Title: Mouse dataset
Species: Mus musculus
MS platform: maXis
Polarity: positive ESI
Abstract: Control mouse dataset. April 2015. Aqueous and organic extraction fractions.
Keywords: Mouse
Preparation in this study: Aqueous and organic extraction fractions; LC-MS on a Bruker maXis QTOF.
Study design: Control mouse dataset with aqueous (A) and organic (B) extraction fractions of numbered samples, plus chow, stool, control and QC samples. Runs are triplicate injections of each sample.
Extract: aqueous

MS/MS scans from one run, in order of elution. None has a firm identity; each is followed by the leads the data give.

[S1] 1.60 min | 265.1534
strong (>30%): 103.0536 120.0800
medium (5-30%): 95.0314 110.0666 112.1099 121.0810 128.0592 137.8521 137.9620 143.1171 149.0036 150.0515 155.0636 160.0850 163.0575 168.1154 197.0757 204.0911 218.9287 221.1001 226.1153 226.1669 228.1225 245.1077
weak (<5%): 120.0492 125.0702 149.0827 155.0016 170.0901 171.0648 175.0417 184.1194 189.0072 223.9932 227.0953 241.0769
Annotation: C14H21N2O3+; most likely C14H20N2O3 as [M+H]+. No structure assigned. Likely class: Carboxylic acids and derivatives.
Annotated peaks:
143.1171: C7H15N2O+ (C7H6O2 lost)
125.0702: C6H9N2O+ (C8H12O2 lost)
103.0536: C8H7+ (C6H14N2O3 lost)
Candidates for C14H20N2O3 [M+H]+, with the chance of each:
Phenylalanylvaline, CC(C)C(NC(=O)C(N)Cc1ccccc1)C(=O)O: 16%
not listed: 84%

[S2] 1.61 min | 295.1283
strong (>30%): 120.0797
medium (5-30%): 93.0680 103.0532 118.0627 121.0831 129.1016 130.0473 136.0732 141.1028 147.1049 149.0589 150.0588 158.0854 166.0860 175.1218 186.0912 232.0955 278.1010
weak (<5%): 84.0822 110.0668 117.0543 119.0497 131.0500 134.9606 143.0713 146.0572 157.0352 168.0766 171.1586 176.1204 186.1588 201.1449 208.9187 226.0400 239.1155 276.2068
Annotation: Tentatively Glutamylphenylalanine, NC(CCC(=O)NC(Cc1ccccc1)C(=O)O)C(=O)O (C14H18N2O5, [M+H]+). Likely class: Carboxylic acids and derivatives.
Annotated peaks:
278.1010: C14H16NO5+ (NH3 lost)
232.0955: C13H14NO3+ (CH5NO2 lost)
186.0912: C12H12NO+ (C2H7NO4 lost)
175.1218: C11H15N2+ (C3H4O5 lost)
166.0860: C9H12NO2+ (C5H7NO3 lost)
149.0589: C9H9O2+ (C5H10N2O3 lost)
103.0532: C8H7+ (C6H12N2O5 lost)
Candidates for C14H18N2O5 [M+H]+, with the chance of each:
Glutamylphenylalanine, NC(CCC(=O)NC(Cc1ccccc1)C(=O)O)C(=O)O: 58%
not listed: 42%

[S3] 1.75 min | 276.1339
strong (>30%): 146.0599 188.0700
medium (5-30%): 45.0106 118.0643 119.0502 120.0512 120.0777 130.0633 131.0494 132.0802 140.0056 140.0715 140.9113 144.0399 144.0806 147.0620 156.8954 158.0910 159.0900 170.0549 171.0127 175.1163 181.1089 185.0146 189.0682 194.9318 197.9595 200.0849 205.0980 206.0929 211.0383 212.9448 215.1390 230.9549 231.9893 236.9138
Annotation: Tentatively Alanyl-tryptophan, CC(N)C(=O)NC(Cc1c[nH]c2ccccc12)C(=O)O or a related isomer (C14H17N3O3, [M+H]+). Likely class: Carboxylic acids and derivatives.
Annotated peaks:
188.0700: C11H10NO2+ (C3H8N2O lost)
170.0549: C6H8N3O3+ (C8H10 lost)
159.0900: C10H11N2+ (C4H7NO3 lost)
158.0910: C6H12N3O2+ (C8H6O lost)
146.0599: C9H8NO+ (C5H10N2O2 lost)
144.0806: C10H10N+ (C4H8N2O3 lost)
144.0399: C4H6N3O3+ (C10H12 lost)
132.0802: C9H10N+ (C5H8N2O3 lost)
131.0494: C9H7O+ (C5H11N3O2 lost)
118.0643: C8H8N+ (C6H10N2O3 lost)
Candidates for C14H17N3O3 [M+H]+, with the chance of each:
Alanyl-tryptophan, CC(N)C(=O)NC(Cc1c[nH]c2ccccc12)C(=O)O: 40%
CNCC(=O)NC(Cc1c[nH]c2ccccc12)C(=O)O: 8%
2-(ethylcarbamoylamino)-3-(1H-indol-3-yl)propanoic acid, CCNC(=O)NC(Cc1c[nH]c2ccccc12)C(=O)O: 3%
2-(3-aminopropanoylamino)-3-(1H-indol-3-yl)propanoic acid, NCCC(=O)NC(Cc1c[nH]c2ccccc12)C(=O)O (in silico): 3%
not listed: 46%

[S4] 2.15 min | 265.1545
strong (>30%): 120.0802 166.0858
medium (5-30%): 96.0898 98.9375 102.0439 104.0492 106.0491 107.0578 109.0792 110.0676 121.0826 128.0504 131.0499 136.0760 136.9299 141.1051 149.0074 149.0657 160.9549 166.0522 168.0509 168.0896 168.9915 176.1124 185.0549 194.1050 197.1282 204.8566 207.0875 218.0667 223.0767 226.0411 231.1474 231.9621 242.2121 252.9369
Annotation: C14H21N2O3+; most likely C14H20N2O3 as [M+H]+. No structure assigned. Likely class: Carboxylic acids and derivatives.
Annotated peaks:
197.1282: C10H17N2O2+ (C4H4O lost)
166.0858: C9H12NO2+ (C5H9NO lost)
106.0491: C3H8NO3+ (C11H13N lost)
104.0492: C7H6N+ (C7H15NO3 lost)
Candidates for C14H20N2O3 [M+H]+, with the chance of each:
2-(5-aminopentanoylamino)-3-phenylpropanoic acid, NCCCCC(=O)NC(Cc1ccccc1)C(=O)O: 17%
Phenamide, CC(C)(N)CC(=O)NC(Cc1ccccc1)C(=O)O: 4%
not listed: 79%

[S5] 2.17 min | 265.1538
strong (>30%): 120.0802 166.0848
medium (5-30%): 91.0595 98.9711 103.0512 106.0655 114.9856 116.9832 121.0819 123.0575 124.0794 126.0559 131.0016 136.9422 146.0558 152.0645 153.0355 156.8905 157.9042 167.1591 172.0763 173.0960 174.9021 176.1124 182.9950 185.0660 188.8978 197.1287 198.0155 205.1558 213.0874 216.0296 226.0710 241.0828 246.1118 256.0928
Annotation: C14H21N2O3+; most likely C14H20N2O3 as [M+H]+. No structure assigned. Likely class: Carboxylic acids and derivatives.
Annotated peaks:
173.0960: C12H13O+ (C2H8N2O2 lost)
166.0848: C9H12NO2+ (C5H9NO lost)
106.0655: C7H8N+ (C7H13NO3 lost)

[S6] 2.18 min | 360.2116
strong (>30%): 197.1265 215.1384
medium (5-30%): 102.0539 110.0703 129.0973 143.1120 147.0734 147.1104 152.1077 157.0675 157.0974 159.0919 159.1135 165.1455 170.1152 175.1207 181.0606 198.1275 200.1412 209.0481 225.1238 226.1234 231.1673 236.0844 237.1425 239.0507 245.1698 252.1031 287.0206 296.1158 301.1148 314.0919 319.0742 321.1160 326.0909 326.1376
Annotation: Ion formula probably C16H30N3O6+.
Annotated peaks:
237.1425: C9H21N2O5+ (C7H9NO lost)
225.1238: C14H15N3+•
215.1384: C10H19N2O3+ (C6H11NO3 lost)
200.1412: C14H18N+ (C2H12N2O6 lost)
197.1265: C10H17N2O2+ (C6H13NO4 lost)
181.0606: C8H9N2O3+ (C8H21NO3 lost)
110.0703: C5H8N3+
102.0539: C4H8NO2+
Candidates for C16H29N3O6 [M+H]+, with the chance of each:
Glu-Ile-Val, CCC(C)C(NC(=O)C(N)CCC(=O)O)C(=O)NC(C(=O)O)C(C)C: 5%
Glu-Leu-Val, CC(C)CC(NC(=O)C(N)CCC(=O)O)C(=O)NC(C(=O)O)C(C)C: 4%
Leu-Glu-Val, CC(C)CC(N)C(=O)NC(CCC(=O)O)C(=O)NC(C(=O)O)C(C)C: 3%
not listed: 88%

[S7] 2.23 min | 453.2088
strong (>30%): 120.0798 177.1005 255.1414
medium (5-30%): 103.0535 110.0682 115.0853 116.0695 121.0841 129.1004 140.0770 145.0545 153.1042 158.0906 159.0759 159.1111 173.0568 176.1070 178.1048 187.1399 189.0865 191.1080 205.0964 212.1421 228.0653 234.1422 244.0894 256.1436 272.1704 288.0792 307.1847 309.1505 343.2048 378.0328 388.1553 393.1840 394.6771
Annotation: Low-mass fragments fit 116.0695 C5H10NO2+, 115.0853 C5H11N2O+, 103.0535 C8H7+. Formula: undetermined. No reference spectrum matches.

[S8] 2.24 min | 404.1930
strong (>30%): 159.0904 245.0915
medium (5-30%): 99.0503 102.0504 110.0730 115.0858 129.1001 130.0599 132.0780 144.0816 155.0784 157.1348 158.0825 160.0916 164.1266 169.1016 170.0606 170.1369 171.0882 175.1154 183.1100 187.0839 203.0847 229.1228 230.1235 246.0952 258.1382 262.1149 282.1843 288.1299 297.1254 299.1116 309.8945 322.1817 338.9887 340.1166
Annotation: Ion formula probably C19H26N5O5+.
Annotated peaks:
299.1116: C15H15N4O3+ (C4H11NO2 lost)
288.1299: C10H18N5O5+ (C9H8 lost)
245.0915: C13H13N2O3+ (C6H13N3O2 lost)
230.1235: C8H16N5O3+ (C11H10O2 lost)
203.0847: C16H11+
183.1100: C7H13N5O+•
164.1266: C7H18NO3+
159.0904: C10H11N2+
158.0825: C10H10N2+•
155.0784: C5H9N5O+•
130.0599: C4H8N3O2+
115.0858: C5H11N2O+
